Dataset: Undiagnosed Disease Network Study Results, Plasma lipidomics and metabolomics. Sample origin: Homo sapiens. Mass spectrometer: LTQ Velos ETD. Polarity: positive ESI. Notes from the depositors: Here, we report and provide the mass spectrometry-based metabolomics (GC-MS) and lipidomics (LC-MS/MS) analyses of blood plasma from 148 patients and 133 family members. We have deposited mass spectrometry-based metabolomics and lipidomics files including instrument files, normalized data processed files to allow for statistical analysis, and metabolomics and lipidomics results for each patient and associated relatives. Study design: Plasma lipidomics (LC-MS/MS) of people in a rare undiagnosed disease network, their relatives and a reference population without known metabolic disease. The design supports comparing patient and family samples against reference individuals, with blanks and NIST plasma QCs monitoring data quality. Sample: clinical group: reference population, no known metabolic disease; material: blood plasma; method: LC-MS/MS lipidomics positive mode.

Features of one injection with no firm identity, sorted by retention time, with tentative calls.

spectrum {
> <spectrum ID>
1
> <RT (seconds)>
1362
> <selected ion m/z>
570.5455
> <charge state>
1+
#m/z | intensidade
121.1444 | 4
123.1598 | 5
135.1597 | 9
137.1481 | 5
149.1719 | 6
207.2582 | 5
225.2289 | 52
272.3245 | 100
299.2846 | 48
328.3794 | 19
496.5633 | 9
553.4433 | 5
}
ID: Ion formula probably C35H72NO4+. A better scan would help confirm this.

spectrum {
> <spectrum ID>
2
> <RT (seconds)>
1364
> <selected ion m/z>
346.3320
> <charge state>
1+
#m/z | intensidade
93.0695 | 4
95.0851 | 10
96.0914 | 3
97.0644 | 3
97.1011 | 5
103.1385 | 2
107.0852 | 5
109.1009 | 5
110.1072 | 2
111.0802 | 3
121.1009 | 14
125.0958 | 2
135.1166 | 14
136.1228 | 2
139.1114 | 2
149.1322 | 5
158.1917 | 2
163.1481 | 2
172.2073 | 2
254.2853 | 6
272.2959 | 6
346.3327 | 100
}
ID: Fragments with one fitting formula: 135.1166 C10H15+, 121.1009 C9H13+, 111.0802 C7H11O+, 109.1009 C8H13+, 107.0852 C8H11+, 97.1011 C7H13+, 95.0851 C7H11+, 93.0695 C7H9+.

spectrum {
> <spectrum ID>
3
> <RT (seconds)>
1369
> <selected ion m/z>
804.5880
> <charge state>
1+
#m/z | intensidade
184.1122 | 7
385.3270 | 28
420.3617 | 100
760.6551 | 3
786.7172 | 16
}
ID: Ion formula C47H83NO7P+; adduct and structure open. Class: Glycerophospholipids. A better scan would help confirm this. Estimated probability 0.98.
